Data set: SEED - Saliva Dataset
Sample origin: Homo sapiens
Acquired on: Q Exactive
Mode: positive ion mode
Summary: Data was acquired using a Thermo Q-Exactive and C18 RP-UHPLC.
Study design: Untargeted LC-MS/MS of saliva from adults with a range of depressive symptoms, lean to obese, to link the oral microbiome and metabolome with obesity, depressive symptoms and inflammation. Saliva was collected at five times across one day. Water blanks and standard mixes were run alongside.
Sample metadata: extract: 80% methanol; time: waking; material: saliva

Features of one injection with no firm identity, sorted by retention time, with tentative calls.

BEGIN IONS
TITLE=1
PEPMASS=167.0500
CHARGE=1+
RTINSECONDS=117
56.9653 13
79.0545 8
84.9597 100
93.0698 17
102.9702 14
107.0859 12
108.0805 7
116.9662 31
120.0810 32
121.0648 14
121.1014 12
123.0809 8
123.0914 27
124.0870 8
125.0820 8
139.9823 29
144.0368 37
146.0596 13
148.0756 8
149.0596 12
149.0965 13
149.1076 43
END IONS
Small ions: 120.0810 C8H10N+, 93.0698 C7H9+.

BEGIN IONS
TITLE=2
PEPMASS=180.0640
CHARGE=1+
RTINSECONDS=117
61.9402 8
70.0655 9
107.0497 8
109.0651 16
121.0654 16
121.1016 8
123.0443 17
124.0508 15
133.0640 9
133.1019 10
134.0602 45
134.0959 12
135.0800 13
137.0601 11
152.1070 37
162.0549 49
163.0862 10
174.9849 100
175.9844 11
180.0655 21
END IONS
Small ions: 137.0601 C8H9O2+, 124.0508 C5H6N3O+, 123.0443 C7H7O2+, 109.0651 C7H9O+, 70.0655 C4H8N+.

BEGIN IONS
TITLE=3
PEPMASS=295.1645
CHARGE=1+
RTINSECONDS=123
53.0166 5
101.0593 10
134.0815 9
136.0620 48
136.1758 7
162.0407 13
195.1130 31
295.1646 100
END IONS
The ion is C15H23N2O4+. This scan alone may not settle the call.

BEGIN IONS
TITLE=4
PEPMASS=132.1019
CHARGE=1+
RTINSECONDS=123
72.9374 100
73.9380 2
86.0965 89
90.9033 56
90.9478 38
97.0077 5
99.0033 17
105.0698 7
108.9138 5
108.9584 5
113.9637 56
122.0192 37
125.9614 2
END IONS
C6H14NO2+; most likely C6H13NO2 as [M+H]+. No structure assigned. Some main peaks are unassigned, so the spectrum may be mixed.

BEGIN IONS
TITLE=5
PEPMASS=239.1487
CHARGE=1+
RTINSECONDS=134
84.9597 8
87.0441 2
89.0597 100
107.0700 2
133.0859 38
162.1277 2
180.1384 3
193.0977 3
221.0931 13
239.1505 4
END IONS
[M+H]+ of C10H22O6; probably pentaethylene glycol, OCCOCCOCCOCCOCCO or a near isomer. Likely class: Organooxygen compounds.
Peak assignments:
- 89.0597 = C4H9O2+
- 133.0859 = C6H13O3+
- 239.1505 = precursor
Ranked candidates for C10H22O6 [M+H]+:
- pentaethylene glycol, OCCOCCOCCOCCOCCO, p=0.41
- not listed, p=0.59

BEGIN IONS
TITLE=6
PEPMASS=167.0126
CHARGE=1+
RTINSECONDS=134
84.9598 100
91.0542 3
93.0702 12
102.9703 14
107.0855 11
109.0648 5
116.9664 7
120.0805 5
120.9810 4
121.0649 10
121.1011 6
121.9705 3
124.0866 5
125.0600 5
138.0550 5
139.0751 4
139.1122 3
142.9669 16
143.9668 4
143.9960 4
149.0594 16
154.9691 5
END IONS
Likely calcium adduct ion: CaC5H7N2O2+. This scan alone may not settle the call.

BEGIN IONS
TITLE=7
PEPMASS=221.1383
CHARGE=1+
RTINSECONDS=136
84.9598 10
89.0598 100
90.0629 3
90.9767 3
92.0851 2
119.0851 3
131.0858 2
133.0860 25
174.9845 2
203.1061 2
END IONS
C10H21O5+; most likely C10H20O5 as [M+H]+. No structure assigned. Likely class: Organooxygen compounds.
Peak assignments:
- 89.0598 = C4H9O2+
- 133.0860 = C6H13O3+ (C4H8O2 lost)
Ranked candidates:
- 15-Crown-5, C1COCCOCCOCCOCCO1 as [M+H]+, p=0.46
- pentaethylene glycol, OCCOCCOCCOCCOCCO as [M+H-H2O]+, p=0.20
- 1,2,5,8,11-pentaoxacyclopentadecane, C1CCOOCCOCCOCCOC1 as [M+H]+, p=0.05
- not listed, p=0.29

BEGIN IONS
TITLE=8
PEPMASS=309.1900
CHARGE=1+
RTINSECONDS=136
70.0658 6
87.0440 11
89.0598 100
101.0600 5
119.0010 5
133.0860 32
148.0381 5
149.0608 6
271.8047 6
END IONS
C14H29O7+; most likely C14H28O7 as [M+H]+. No structure assigned.
Peak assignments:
- 87.0440 = C4H7O2+
- 89.0598 = C4H9O2+
- 101.0600 = C5H9O2+
- 133.0860 = C6H13O3+
Ranked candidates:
- 21-Crown-7, C1COCCOCCOCCOCCOCCOCCO1 as [M+H]+, p=0.41
- heptaethylene glycol, OCCOCCOCCOCCOCCOCCOCCO as [M+H-H2O]+, p=0.40
- not listed, p=0.19

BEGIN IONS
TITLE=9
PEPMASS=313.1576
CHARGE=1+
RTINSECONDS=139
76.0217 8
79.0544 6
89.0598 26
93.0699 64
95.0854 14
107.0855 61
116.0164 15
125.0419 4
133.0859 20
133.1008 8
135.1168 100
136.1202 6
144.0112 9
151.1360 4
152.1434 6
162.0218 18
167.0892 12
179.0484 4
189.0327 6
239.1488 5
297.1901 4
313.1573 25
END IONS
Ranked ion formulas (unconfirmed): C15H25N2O3S+, score 0.86. Top candidate: [M+H]+ of C15H24N2O3S. Under C15H25N2O3S+: peaks explained: 189.0327 C6H9N2O3S+, 179.0484 C5H11N2O3S+, 167.0892 C10H15S+, 162.0218 C5H8NO3S+, 152.1434 C10H18N+, 144.0112 C5H6NO2S+, 135.1168 C10H15+, 133.1008 C10H13+, 125.0419 C7H9S+, 116.0164 C4H6NOS+, 107.0855 C8H11+, 95.0854 C7H11+, 93.0699 C7H9+, 79.0544 C6H7+, 76.0217 C2H6NS+.

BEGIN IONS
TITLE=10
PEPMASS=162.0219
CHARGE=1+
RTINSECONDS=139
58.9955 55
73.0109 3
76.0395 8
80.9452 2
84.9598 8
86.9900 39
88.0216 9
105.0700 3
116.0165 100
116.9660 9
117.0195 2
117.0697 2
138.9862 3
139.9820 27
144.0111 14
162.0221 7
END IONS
C5H8NO3S+; most likely C5H7NO3S as [M+H]+. No structure assigned.
Peak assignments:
- 58.9955 = C2H3S+
- 76.0395 = C2H6NO2+ (C3H2OS lost)
- 86.9900 = C3H3OS+ (C2H5NO2 lost)
- 88.0216 = C3H6NS+ (C2H2O3 lost)
- 116.0165 = C4H6NOS+ (CH2O2 lost)
- 144.0111 = C5H6NO2S+ (H2O lost)
- 162.0221 = precursor
Ranked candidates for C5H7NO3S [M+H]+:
- 2-(thiirane-2-carbonylamino)acetic acid, O=C(O)CNC(=O)C1CS1, p=0.14
- 2-(2-sulfanylidenepropanoylamino)acetic acid, CC(=S)C(=O)NCC(=O)O (in silico), p=0.05
- not listed, p=0.81

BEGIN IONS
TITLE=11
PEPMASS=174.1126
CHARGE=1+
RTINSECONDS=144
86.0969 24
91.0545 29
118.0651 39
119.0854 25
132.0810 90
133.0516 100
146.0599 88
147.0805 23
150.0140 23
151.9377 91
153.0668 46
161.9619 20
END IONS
C8H16NO3+; most likely C8H15NO3 as [M+H]+. No structure assigned.

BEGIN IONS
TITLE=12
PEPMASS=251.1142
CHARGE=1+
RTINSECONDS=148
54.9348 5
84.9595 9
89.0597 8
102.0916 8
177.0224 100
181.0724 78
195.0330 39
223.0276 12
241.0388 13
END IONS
Small ions: 102.0916 C5H12NO+, 89.0597 C4H9O2+.

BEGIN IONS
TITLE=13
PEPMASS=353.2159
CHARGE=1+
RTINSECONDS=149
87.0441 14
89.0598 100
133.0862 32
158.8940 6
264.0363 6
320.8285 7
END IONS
The ion is C16H33O8+.
Peak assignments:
- 87.0441 = C4H7O2+
- 89.0598 = C4H9O2+
- 133.0862 = C6H13O3+
Ranked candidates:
- Octaethylene glycol, OCCOCCOCCOCCOCCOCCOCCOCCO as [M+H-H2O]+, p=0.40
- 1,4,7,10,13,16,19,22-octaoxacyclotetracosane, C1COCCOCCOCCOCCOCCOCCOCCO1 as [M+H]+, p=0.39
- not listed, p=0.21

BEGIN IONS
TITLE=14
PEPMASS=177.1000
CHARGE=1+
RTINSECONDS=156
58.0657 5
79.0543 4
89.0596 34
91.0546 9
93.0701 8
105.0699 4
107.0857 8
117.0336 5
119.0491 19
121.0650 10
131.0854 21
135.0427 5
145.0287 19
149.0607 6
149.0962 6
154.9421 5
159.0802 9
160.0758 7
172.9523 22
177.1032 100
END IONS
Small ions: 107.0857 C8H11+, 93.0701 C7H9+, 79.0543 C6H7+, 58.0657 C3H8N+.

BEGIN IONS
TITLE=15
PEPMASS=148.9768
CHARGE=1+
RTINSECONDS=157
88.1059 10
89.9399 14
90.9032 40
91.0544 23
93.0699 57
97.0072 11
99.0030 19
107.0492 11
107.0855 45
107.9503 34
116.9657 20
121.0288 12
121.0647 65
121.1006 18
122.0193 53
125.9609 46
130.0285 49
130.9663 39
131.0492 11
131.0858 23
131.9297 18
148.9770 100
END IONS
Likely iron adduct ion: FeC2H7NO3+. This scan alone may not settle the call.
